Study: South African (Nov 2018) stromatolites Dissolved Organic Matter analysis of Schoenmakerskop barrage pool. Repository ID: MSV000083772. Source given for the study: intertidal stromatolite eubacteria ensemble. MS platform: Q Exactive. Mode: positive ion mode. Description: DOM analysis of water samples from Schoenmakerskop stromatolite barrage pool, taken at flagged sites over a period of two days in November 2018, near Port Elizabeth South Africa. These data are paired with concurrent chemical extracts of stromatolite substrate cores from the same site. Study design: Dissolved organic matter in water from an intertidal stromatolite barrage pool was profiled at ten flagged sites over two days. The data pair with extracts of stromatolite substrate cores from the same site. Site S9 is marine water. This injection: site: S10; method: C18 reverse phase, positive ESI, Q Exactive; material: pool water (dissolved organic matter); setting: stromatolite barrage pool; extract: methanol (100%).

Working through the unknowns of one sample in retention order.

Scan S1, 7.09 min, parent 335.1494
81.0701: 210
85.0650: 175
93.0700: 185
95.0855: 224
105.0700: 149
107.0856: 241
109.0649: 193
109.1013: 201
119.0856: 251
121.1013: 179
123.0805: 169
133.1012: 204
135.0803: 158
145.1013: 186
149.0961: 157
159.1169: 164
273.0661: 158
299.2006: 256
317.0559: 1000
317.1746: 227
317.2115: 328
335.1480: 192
Tentative composition C18H23O6+. Confidence 0.79.
Peak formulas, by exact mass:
m/z 335.1480 C18H23O6+ precursor
m/z 159.1169 C12H15+
m/z 149.0961 C10H13O+
m/z 145.1013 C11H13+
m/z 135.0803 C9H11O+
m/z 123.0805 C8H11O+
m/z 119.0856 C9H11+
m/z 109.1013 C8H13+
m/z 109.0649 C7H9O+
m/z 107.0856 C8H11+
m/z 105.0700 C8H9+
m/z 95.0855 C7H11+
m/z 93.0700 C7H9+
m/z 85.0650 C5H9O+
m/z 81.0701 C6H9+

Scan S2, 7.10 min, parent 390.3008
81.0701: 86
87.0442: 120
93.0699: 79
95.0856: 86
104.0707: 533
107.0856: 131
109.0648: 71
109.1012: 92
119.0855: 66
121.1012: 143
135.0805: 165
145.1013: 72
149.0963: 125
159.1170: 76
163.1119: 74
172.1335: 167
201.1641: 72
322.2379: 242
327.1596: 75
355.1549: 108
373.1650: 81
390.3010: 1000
Likely formula C24H39NO3 ([M+H]+, ion C24H40NO3+). Confidence 0.75.
Peak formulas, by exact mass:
m/z 390.3010 C24H40NO3+ precursor
m/z 322.2379 C19H32NO3+ (loss of C5H8)
m/z 201.1641 C15H21+
m/z 172.1335 C9H18NO2+
m/z 163.1119 C11H15O+
m/z 159.1170 C12H15+
m/z 149.0963 C10H13O+
m/z 145.1013 C11H13+
m/z 135.0805 C9H11O+
m/z 119.0855 C9H11+
m/z 109.1012 C8H13+
m/z 109.0648 C7H9O+
m/z 107.0856 C8H11+
m/z 104.0707 C4H10NO2+
m/z 95.0856 C7H11+
m/z 93.0699 C7H9+
m/z 87.0442 C4H7O2+
m/z 81.0701 C6H9+

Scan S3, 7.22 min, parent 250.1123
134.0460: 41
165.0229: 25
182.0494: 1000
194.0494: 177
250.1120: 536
[M+H]+ of C11H15N5S; best candidate, uncertain: N-(3-methylbut-2-enyl)-2-methylsulfanyl-7H-purin-6-amine, CSc1nc(NCC=C(C)C)c2[nH]cnc2n1. Confidence 0.61.
Chance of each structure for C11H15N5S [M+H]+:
N-(3-methylbut-2-enyl)-2-methylsulfanyl-7H-purin-6-amine, CSc1nc(NCC=C(C)C)c2[nH]cnc2n1 61%
other 39%
Peak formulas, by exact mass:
m/z 250.1120 C11H16N5S+ precursor
m/z 194.0494 C7H8N5S+ (loss of C4H8)
m/z 182.0494 C6H8N5S+ (loss of C5H8)
m/z 134.0460 C5H4N5+

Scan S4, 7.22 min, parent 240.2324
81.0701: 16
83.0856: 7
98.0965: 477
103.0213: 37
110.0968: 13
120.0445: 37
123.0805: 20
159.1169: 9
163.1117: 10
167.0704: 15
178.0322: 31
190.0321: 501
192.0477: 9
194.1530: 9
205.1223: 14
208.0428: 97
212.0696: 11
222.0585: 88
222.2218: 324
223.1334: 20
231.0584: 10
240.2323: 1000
Tentative composition C15H30NO+. Confidence 0.87.
Chance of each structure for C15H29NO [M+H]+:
2,4,4-trimethyl-1-(4-methylpiperidin-2-yl)cyclohexan-1-ol, CC1CCNC(C2(O)CCC(C)(C)CC2C)C1 4%
1-(azepan-2-yl)-2,4,4-trimethylcyclohexan-1-ol, CC1CC(C)(C)CCC1(O)C1CCCCCN1 3%
4-ethyl-1-(4-methylpiperidin-2-yl)cycloheptan-1-ol, CCC1CCCC(O)(C2CC(C)CCN2)CC1 3%
other 90%
Peak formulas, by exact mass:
m/z 240.2323 C15H30NO+ precursor
m/z 222.2218 C15H28N+ (loss of H2O)
m/z 123.0805 C8H11O+
m/z 98.0965 C6H12N+

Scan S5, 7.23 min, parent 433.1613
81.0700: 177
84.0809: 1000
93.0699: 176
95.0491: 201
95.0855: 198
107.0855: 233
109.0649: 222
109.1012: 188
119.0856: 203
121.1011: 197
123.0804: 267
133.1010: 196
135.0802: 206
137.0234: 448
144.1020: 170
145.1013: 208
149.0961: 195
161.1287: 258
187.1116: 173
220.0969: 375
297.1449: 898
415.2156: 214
[M+H]+ of C21H24N2O8; best candidate, uncertain: methyl (2S)-2,6-bis[(2,3-dihydroxybenzoyl)amino]hexanoate, COC(=O)C(CCCCNC(=O)c1cccc(O)c1O)NC(=O)c1cccc(O)c1O. This scan alone may not settle the call. Confidence 0.65.
Chance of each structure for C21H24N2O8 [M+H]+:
methyl (2S)-2,6-bis[(2,3-dihydroxybenzoyl)amino]hexanoate, COC(=O)C(CCCCNC(=O)c1cccc(O)c1O)NC(=O)c1cccc(O)c1O 65%
methyl 2,6-bis[(3,4-dihydroxybenzoyl)amino]hexanoate, COC(=O)C(CCCCNC(=O)c1ccc(O)c(O)c1)NC(=O)c1ccc(O)c(O)c1 3%
other 32%
Peak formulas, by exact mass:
m/z 297.1449 C14H21N2O5+
m/z 220.0969 C12H14NO3+
m/z 187.1116 C13H15O+
m/z 161.1287 C7H17N2O2+
m/z 149.0961 C10H13O+
m/z 145.1013 C11H13+
m/z 144.1020 C7H14NO2+
m/z 137.0234 C7H5O3+
m/z 135.0802 C9H11O+
m/z 123.0804 C8H11O+
m/z 119.0856 C9H11+
m/z 109.1012 C8H13+
m/z 109.0649 C7H9O+
m/z 107.0855 C8H11+
m/z 95.0855 C7H11+
m/z 95.0491 C6H7O+
m/z 93.0699 C7H9+
m/z 84.0809 C5H10N+
m/z 81.0700 C6H9+

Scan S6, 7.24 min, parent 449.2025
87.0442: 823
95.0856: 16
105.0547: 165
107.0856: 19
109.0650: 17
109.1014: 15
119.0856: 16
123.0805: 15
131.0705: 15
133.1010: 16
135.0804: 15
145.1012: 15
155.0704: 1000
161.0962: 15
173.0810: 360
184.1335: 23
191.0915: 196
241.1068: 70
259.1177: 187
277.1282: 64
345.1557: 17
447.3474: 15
[M+H]+ of C20H32O11; a weak lead is CC(O)CC(=O)OC(C)CC(=O)OC(C)CC(=O)OC(C)CC(=O)OC(C)CC(=O)O or something close to it. Class: Carboxylic acids and derivatives. Confidence 0.51.
Chance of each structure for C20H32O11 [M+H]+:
CC(O)CC(=O)OC(C)CC(=O)OC(C)CC(=O)OC(C)CC(=O)OC(C)CC(=O)O 31%
other 69%
Peak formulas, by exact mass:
m/z 277.1282 C12H21O7+
m/z 259.1177 C12H19O6+
m/z 241.1068 C12H17O5+
m/z 191.0915 C8H15O5+
m/z 173.0810 C8H13O4+
m/z 155.0704 C8H11O3+
m/z 105.0547 C4H9O3+
m/z 87.0442 C4H7O2+

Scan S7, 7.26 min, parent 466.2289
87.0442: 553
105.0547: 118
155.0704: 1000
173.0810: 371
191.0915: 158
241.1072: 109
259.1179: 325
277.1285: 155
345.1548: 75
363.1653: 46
Likely CC(O)CC(=O)OC(C)CC(=O)OC(C)CC(=O)OC(C)CC(=O)OC(C)CC(=O)O (C20H32O11, [M+NH4]+). Confidence 0.74.
Chance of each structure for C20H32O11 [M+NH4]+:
CC(O)CC(=O)OC(C)CC(=O)OC(C)CC(=O)OC(C)CC(=O)OC(C)CC(=O)O 74%
other 26%
Peak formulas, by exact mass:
m/z 363.1653 C16H27O9+
m/z 345.1548 C16H25O8+
m/z 277.1285 C12H21O7+
m/z 259.1179 C12H19O6+
m/z 241.1072 C12H17O5+
m/z 191.0915 C8H15O5+
m/z 173.0810 C8H13O4+
m/z 155.0704 C8H11O3+
m/z 105.0547 C4H9O3+
m/z 87.0442 C4H7O2+

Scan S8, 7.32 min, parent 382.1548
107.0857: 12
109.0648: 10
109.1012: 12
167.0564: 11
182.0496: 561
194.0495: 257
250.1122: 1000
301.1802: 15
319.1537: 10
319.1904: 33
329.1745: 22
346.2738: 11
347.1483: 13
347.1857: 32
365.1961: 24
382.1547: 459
Likely CSc1nc(NCC=C(C)C)c2ncn(C3OC(CO)C(O)C3O)c2n1 (C16H23N5O4S, [M+H]+). Confidence 0.76.
Chance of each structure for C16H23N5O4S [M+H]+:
CSc1nc(NCC=C(C)C)c2ncn(C3OC(CO)C(O)C3O)c2n1 76%
other 24%
Peak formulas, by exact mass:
m/z 382.1547 C16H24N5O4S+ precursor
m/z 250.1122 C11H16N5S+ (*n1cnc2c(NCC=C(C)C)nc(SC)nc21)
m/z 194.0495 C7H8N5S+
m/z 182.0496 C6H8N5S+

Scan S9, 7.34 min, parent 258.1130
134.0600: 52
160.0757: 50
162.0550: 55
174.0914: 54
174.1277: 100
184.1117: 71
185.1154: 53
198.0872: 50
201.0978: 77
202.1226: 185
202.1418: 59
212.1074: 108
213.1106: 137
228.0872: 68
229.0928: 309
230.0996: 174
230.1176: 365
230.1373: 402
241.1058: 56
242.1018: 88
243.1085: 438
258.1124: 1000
Tentative composition C15H16NO3+. This scan alone may not settle the call.

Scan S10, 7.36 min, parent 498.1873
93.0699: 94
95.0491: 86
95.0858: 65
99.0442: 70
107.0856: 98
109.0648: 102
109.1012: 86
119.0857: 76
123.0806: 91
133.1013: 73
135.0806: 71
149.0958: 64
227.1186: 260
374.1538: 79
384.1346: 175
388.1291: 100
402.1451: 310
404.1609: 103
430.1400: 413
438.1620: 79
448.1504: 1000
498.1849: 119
Tentative formulas, best first: C25H28N3O8+ 0.45. Small ions: 149.0958 C10H13O+, 135.0806 C9H11O+, 123.0806 C8H11O+, 119.0857 C9H11+, 109.1012 C8H13+, 109.0648 C7H9O+, 107.0856 C8H11+, 99.0442 C5H7O2+, 95.0858 C7H11+, 95.0491 C6H7O+, 93.0699 C7H9+.

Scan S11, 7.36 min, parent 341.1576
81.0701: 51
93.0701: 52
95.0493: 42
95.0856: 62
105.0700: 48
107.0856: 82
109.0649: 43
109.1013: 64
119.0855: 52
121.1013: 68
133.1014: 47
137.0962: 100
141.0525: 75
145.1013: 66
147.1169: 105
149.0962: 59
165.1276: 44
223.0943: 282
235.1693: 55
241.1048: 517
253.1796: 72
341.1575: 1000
Likely formula C15H26O7 ([M+Na]+, ion C15H26NaO7+). This scan alone may not settle the call. Confidence 0.91.
Peak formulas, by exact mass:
m/z 341.1575 C15H26NaO7+ precursor
m/z 241.1048 C10H18NaO5+
m/z 223.0943 C10H16NaO4+
m/z 165.1276 C11H17O+
m/z 149.0962 C10H13O+
m/z 147.1169 C11H15+
m/z 145.1013 C11H13+
m/z 141.0525 C5H10NaO3+
m/z 137.0962 C9H13O+
m/z 119.0855 C9H11+
m/z 109.1013 C8H13+
m/z 109.0649 C7H9O+
m/z 107.0856 C8H11+
m/z 105.0700 C8H9+
m/z 95.0856 C7H11+
m/z 95.0493 C6H7O+
m/z 93.0701 C7H9+
m/z 81.0701 C6H9+

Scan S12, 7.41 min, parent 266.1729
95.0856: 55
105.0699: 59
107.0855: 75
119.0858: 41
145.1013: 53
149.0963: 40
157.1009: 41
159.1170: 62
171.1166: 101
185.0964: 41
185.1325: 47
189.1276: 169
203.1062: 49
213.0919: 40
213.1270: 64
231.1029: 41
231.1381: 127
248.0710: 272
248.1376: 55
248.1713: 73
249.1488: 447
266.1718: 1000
Tentative composition C13H25NNaO3+. Another ion of the same compound would help confirm this.

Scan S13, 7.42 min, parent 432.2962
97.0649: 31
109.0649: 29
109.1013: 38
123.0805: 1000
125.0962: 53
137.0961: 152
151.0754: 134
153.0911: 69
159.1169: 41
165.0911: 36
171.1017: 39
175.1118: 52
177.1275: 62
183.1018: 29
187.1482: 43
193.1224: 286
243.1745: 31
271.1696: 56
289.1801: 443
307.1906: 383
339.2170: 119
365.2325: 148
Likely formula C22H38O7 ([M+NH4]+, ion C22H42NO7+). Confidence 0.83.
Chance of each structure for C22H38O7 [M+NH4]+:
CCC1OC(=O)C(C)C(=O)C(C)CC(C)(OC)CC(C)C(=O)C(C)C(O)C1(C)O 11%
COC1C(C)CC2(CO2)C(=O)C(C)C(O)C(C)C(C)OC(=O)C(C)C(OC)C1C 5%
CCC1OC(=O)C(C)C(O)C(C)C2OC3(OC1(C)C(O)C3C)C(C)CC2(C)OC 4%
other 80%
Peak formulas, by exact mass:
m/z 365.2325 C21H33O5+ (loss of CH9NO2)
m/z 339.2170 C19H31O5+ (loss of C3H11NO2)
m/z 193.1224 C12H17O2+
m/z 187.1482 C14H19+
m/z 177.1275 C12H17O+
m/z 175.1118 C12H15O+
m/z 159.1169 C12H15+
m/z 153.0911 C9H13O2+
m/z 151.0754 C9H11O2+
m/z 137.0961 C9H13O+
m/z 125.0962 C8H13O+
m/z 123.0805 C8H11O+

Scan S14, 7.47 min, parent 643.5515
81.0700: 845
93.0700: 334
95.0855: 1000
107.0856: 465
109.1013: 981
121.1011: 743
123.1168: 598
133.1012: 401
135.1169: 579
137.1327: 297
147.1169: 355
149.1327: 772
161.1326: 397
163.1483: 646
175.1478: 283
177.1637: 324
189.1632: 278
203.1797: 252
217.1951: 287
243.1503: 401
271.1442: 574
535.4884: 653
Tentative formulas, best first: C38H75O7+ 0.74. If right, neutral C38H74O7, [M+H]+. Under C38H75O7+: peaks explained: 217.1951 C16H25+, 203.1797 C15H23+, 189.1632 C14H21+, 177.1637 C13H21+, 175.1478 C13H19+, 163.1483 C12H19+, 161.1326 C12H17+, 149.1327 C11H17+, 147.1169 C11H15+, 137.1327 C10H17+, 135.1169 C10H15+, 123.1168 C9H15+, 109.1013 C8H13+, 107.0856 C8H11+, 95.0855 C7H11+, 93.0700 C7H9+, 81.0700 C6H9+.

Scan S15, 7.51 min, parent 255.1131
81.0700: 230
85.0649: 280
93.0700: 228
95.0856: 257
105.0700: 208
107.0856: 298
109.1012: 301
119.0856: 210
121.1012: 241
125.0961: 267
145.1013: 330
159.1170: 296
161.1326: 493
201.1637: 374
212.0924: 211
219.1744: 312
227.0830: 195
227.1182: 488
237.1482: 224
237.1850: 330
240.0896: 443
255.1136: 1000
Ion formula C15H15N2O2+; adduct and structure open. This scan alone may not settle the call.

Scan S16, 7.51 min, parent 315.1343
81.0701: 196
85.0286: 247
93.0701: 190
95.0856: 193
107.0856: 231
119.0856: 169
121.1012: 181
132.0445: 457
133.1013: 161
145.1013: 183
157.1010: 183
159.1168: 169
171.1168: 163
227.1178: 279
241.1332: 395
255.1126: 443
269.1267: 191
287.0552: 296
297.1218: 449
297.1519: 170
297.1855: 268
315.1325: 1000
Likely formula C17H18N2O4 ([M+H]+, ion C17H19N2O4+). Confidence 0.80.
Peak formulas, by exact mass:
m/z 315.1325 C17H19N2O4+ precursor
m/z 255.1126 C15H15N2O2+ (loss of C2H4O2)
m/z 241.1332 C15H17N2O+ (loss of C2H2O3)
m/z 227.1178 C14H15N2O+ (loss of C3H4O3)
m/z 171.1168 C13H15+
m/z 159.1168 C12H15+
m/z 157.1010 C12H13+
m/z 145.1013 C11H13+
m/z 132.0445 C8H6NO+
m/z 119.0856 C9H11+
m/z 107.0856 C8H11+
m/z 95.0856 C7H11+
m/z 93.0701 C7H9+
m/z 85.0286 C4H5O2+
m/z 81.0701 C6H9+

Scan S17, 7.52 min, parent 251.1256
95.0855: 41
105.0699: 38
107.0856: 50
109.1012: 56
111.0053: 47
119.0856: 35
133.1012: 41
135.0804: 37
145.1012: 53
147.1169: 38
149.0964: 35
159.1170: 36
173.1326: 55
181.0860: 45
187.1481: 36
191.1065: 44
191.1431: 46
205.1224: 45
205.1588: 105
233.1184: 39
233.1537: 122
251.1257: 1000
Likely formula C12H20O4 ([M+Na]+, ion C12H20NaO4+). Confidence 0.86.
Peak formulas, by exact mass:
m/z 251.1257 C12H20NaO4+ precursor
m/z 191.1065 C12H15O2+ (loss of H5NaO2)
m/z 181.0860 C10H13O3+ (loss of C2H7NaO)
m/z 159.1170 C12H15+ (loss of H5NaO4)
m/z 149.0964 C10H13O+
m/z 147.1169 C11H15+
m/z 145.1012 C11H13+
m/z 135.0804 C9H11O+
m/z 119.0856 C9H11+
m/z 111.0053 C3H4NaO3+
m/z 109.1012 C8H13+
m/z 107.0856 C8H11+
m/z 105.0699 C8H9+
m/z 95.0855 C7H11+

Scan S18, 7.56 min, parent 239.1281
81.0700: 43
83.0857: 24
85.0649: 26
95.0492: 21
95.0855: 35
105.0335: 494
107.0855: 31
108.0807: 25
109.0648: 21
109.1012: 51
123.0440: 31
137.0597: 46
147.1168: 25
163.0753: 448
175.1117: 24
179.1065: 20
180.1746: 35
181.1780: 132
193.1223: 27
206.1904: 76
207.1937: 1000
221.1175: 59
Likely formula C13H18O4 ([M+H]+, ion C13H19O4+).

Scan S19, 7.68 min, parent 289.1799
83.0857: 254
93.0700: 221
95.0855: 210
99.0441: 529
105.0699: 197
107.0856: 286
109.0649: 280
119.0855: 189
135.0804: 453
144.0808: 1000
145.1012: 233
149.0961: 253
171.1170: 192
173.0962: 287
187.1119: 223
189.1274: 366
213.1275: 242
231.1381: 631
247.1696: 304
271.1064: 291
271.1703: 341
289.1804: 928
Ion formula C18H25O3+; adduct and structure open. Confidence 0.99.
Peak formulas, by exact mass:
m/z 289.1804 C18H25O3+ precursor
m/z 247.1696 C16H23O2+ (loss of C2H2O)
m/z 231.1381 C15H19O2+ (loss of C3H6O)
m/z 213.1275 C15H17O+ (loss of C3H8O2)
m/z 189.1274 C13H17O+
m/z 187.1119 C13H15O+
m/z 173.0962 C12H13O+
m/z 171.1170 C13H15+
m/z 149.0961 C10H13O+
m/z 145.1012 C11H13+
m/z 135.0804 C9H11O+
m/z 119.0855 C9H11+
m/z 109.0649 C7H9O+
m/z 107.0856 C8H11+
m/z 105.0699 C8H9+
m/z 99.0441 C5H7O2+
m/z 95.0855 C7H11+
m/z 93.0700 C7H9+
m/z 83.0857 C6H11+

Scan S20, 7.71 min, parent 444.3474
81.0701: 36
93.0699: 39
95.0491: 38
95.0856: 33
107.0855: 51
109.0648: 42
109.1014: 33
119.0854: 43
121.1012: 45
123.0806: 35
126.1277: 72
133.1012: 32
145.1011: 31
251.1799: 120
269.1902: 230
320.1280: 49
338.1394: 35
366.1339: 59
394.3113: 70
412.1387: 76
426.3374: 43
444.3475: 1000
Likely formula C28H45NO3 ([M+H]+, ion C28H46NO3+). Class: Steroids and steroid derivatives. Confidence 0.88.
Peak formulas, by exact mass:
m/z 444.3475 C28H46NO3+ precursor
m/z 426.3374 C28H44NO2+ (loss of H2O)
m/z 394.3113 C27H40NO+ (loss of CH6O2)
m/z 269.1902 C19H25O+
m/z 145.1011 C11H13+
m/z 126.1277 C8H16N+
m/z 123.0806 C8H11O+
m/z 119.0854 C9H11+
m/z 109.1014 C8H13+
m/z 109.0648 C7H9O+
m/z 107.0855 C8H11+
m/z 95.0856 C7H11+
m/z 95.0491 C6H7O+
m/z 93.0699 C7H9+
m/z 81.0701 C6H9+

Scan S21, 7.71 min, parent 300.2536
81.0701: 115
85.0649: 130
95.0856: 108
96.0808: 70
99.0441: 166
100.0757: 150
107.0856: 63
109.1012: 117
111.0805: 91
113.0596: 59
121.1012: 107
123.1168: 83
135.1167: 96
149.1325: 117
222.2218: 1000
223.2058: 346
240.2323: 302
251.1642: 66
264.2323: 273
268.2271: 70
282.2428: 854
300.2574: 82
A weak lead: Cer 17:1;O2, C17H33NO3, [M+H]+. Confidence 0.56.
Peak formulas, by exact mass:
m/z 282.2428 C17H32NO2+ (loss of H2O)
m/z 268.2271 C16H30NO2+ (loss of CH4O)
m/z 264.2323 C17H30NO+ (loss of 2 H2O)
m/z 240.2323 C15H30NO+ (loss of C2H4O2)
m/z 223.2058 C15H27O+ (loss of C2H7NO2)
m/z 222.2218 C15H28N+ (loss of C2H6O3)
m/z 149.1325 C11H17+
m/z 135.1167 C10H15+
m/z 123.1168 C9H15+
m/z 113.0596 C6H9O2+
m/z 111.0805 C7H11O+
m/z 109.1012 C8H13+
m/z 107.0856 C8H11+
m/z 100.0757 C5H10NO+
m/z 99.0441 C5H7O2+
m/z 96.0808 C6H10N+
m/z 95.0856 C7H11+
m/z 85.0649 C5H9O+
m/z 81.0701 C6H9+

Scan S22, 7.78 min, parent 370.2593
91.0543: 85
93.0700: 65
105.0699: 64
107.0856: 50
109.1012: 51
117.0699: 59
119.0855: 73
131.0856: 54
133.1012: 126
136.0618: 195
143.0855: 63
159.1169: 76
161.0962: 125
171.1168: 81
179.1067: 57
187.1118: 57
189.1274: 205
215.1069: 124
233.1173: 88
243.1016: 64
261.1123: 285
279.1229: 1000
Likely formula C20H32O5 ([M+NH4]+, ion C20H36NO5+). Much of the strong signal is not assigned to this ion.
